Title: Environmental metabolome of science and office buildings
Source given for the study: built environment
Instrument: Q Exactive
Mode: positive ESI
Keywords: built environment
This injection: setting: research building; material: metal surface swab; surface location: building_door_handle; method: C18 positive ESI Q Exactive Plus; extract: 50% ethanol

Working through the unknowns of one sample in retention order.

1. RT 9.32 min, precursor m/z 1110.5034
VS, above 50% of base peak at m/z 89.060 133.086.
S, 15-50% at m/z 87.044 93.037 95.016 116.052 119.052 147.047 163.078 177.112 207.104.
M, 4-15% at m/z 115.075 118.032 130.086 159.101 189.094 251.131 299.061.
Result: Small ions: 159.101 C8H15O3+, 133.086 C6H13O3+, 130.086 C6H12NO2+, 115.075 C6H11O2+, 89.060 C4H9O2+, 87.044 C4H7O2+.

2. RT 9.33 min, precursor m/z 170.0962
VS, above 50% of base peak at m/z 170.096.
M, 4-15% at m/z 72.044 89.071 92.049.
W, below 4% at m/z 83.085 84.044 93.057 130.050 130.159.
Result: Composition C12H12N+; not identified further. Possibly formed in the source.

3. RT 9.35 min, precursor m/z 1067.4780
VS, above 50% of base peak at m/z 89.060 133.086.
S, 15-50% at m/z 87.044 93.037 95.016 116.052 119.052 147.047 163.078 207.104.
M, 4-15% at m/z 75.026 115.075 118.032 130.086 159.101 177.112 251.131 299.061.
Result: Small ions: 159.101 C8H15O3+, 133.086 C6H13O3+, 130.086 C6H12NO2+, 115.075 C6H11O2+, 89.060 C4H9O2+, 87.044 C4H7O2+.

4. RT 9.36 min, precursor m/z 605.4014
VS, above 50% of base peak at m/z 605.401 [C33H58NaO8+ precursor].
M, 4-15% at m/z 57.070 [C4H9+] 67.054 [C5H7+] 95.085 [C7H11+] 349.162 [C17H26NaO6+] 447.308 [C25H44NaO5+] 475.339 [C27H48NaO5+].
W, below 4% at m/z 59.049 [C3H7O+] 71.086 [C5H11+] 81.070 [C6H9+] 83.085 [C6H11+] 85.101 [C6H13+] 89.060 153.052 [C6H10NaO3+] 181.083 [C8H14NaO3+] 425.325 453.356 476.345.
Result: Ion formula probably C33H58NaO8+.

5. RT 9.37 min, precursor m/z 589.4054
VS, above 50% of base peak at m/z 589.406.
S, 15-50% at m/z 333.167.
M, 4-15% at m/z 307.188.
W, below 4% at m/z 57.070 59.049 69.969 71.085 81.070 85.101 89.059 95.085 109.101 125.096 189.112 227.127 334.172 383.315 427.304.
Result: Small ions: 95.085 C7H11+, 89.059 C4H9O2+, 81.070 C6H9+, 71.085 C5H11+, 59.049 C3H7O+, 57.070 C4H9+. Candidate ion formulas, none certain: C33H58NaO7+ (89% of fragment height).

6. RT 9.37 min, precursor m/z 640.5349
VS, above 50% of base peak at m/z 89.060 133.086.
S, 15-50% at m/z 57.070 [C4H9+] 71.086 [C5H11+] 85.101 [C6H13+] 177.112.
M, 4-15% at m/z 73.065 [C4H9O+] 83.085 [C6H11+] 87.044 [C4H7O2+] 97.101 [C7H13+] 117.091 [C6H13O2+] 130.086 283.263 [C18H35O2+] 341.341 [C22H45O2+] 371.227 [C16H35O9+] 623.508 [C34H71O9+ loss of NH3].
W, below 4% at m/z 69.070 111.117.
Result: [M+NH4]+ of C34H70O9; a weak lead is CCCCCCCCCCCCCCCCCCOCCOCCOCCOCCOCCOCCOCCOCCO or something close to it. Likely class: Organooxygen compounds. Confidence 0.60.
Possible structures for C34H70O9 [M+NH4]+ (probability): CCCCCCCCCCCCCCCCCCOCCOCCOCCOCCOCCOCCOCCOCCO (0.60); not listed (0.40)

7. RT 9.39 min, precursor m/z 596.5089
VS, above 50% of base peak at m/z 89.060 133.086.
S, 15-50% at m/z 57.070 [C4H9+] 71.085 [C5H11+] 85.101 [C6H13+] 177.112 579.482 [C32H67O8+ loss of NH3].
M, 4-15% at m/z 73.065 [C4H9O+] 83.085 [C6H11+] 87.044 [C4H7O2+] 97.101 [C7H13+] 111.117 [C8H15+] 117.091 [C6H13O2+] 130.086 327.201 [C14H31O8+] 341.341.
W, below 4% at m/z 69.070 385.367.
Result: [M+NH4]+ of C32H66O8; a weak lead is CCCCCCCCCCCCCCCCCCOCCOCCOCCOCCOCCOCCOCCO or something close to it. Confidence 0.51.
Possible structures for C32H66O8 [M+NH4]+ (probability): CCCCCCCCCCCCCCCCCCOCCOCCOCCOCCOCCOCCOCCO (0.51); not listed (0.49)

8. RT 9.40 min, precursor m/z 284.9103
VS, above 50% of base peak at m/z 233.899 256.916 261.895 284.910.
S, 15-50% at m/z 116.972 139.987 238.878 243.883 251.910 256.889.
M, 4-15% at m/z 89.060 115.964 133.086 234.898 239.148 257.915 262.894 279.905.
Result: Likely inorganic or metal-containing ion. Confidence 0.80.

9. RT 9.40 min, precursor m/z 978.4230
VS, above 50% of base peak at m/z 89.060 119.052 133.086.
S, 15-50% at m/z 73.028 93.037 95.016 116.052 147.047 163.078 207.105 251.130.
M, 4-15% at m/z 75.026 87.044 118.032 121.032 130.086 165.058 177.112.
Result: Small ions: 133.086 C6H13O3+, 130.086 C6H12NO2+, 89.060 C4H9O2+, 87.044 C4H7O2+, 73.028 C3H5O2+.

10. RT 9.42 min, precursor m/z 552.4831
VS, above 50% of base peak at m/z 89.060 133.086.
S, 15-50% at m/z 57.070 [C4H9+] 71.086 [C5H11+] 85.101 [C6H13+] 177.112 283.175 [C12H27O7+] 535.456 [C30H63O7+ loss of NH3].
M, 4-15% at m/z 59.049 [C3H7O+] 73.065 [C4H9O+] 83.085 [C6H11+] 97.101 [C7H13+] 130.086 341.341 536.460.
W, below 4% at m/z 87.044 99.117 111.117.
Result: [M+NH4]+ of C30H62O7; a weak lead is CCCCCCCCCCCCCCCCCCOCCOCCOCCOCCOCCOCCO or something close to it. Likely class: Organooxygen compounds. Confidence 0.66.
Possible structures for C30H62O7 [M+NH4]+ (probability): CCCCCCCCCCCCCCCCCCOCCOCCOCCOCCOCCOCCO (0.66); not listed (0.34)

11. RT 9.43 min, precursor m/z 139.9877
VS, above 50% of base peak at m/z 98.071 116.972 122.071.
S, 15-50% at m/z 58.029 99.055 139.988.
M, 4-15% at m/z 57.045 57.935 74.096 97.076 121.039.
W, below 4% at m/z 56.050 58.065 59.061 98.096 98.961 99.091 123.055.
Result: No annotation.

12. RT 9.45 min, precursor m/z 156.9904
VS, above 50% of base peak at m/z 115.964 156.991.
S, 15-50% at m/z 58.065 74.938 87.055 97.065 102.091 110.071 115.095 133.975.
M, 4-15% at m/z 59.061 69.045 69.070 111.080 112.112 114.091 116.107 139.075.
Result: No confident match or formula.

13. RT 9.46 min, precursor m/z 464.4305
VS, above 50% of base peak at m/z 71.086 [C5H11+] 89.060.
S, 15-50% at m/z 57.070 [C4H9+] 59.049 [C3H7O+] 85.101 [C6H13+] 133.086 195.123 [C8H19O5+] 447.404 [C26H55O5+ loss of NH3].
M, 4-15% at m/z 69.070 [C5H9+] 83.085 [C6H11+] 97.101 [C7H13+] 99.117 [C7H15+] 107.070 [C4H11O3+] 117.091 [C6H13O2+] 130.086 151.096 [C6H15O4+] 177.112 448.406.
Result: [M+NH4]+ of C26H54O5; a weak lead is 2-[2-[2-(2-octadecoxyethoxy)ethoxy]ethoxy]ethanol, CCCCCCCCCCCCCCCCCCOCCOCCOCCOCCO or something close to it. Likely class: Organooxygen compounds. Confidence 0.52.
Possible structures for C26H54O5 [M+NH4]+ (probability): 2-[2-[2-(2-octadecoxyethoxy)ethoxy]ethoxy]ethanol, CCCCCCCCCCCCCCCCCCOCCOCCOCCOCCO (0.42); not listed (0.58)

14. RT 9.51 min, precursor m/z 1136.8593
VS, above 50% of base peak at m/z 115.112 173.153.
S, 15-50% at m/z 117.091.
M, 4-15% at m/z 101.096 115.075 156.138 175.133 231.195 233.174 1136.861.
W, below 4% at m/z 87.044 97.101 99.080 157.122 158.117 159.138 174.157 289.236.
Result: Small ions: 173.153 C10H21O2+, 117.091 C6H13O2+, 115.112 C7H15O+, 115.075 C6H11O2+, 101.096 C6H13O+.

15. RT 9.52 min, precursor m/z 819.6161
VS, above 50% of base peak at m/z 89.060 819.616 [C43H88NaO12+ precursor].
S, 15-50% at m/z 93.037 119.052 133.086.
M, 4-15% at m/z 59.049 [C3H7O+] 73.028 [C3H5O2+] 87.044 [C4H7O2+] 95.016 115.075 [C6H11O2+] 116.052 118.032 130.086 147.047 163.078 177.112 207.104 251.130.
Result: Ion formula probably C43H88NaO12+. This ion alone may not settle the call. Confidence 0.51.
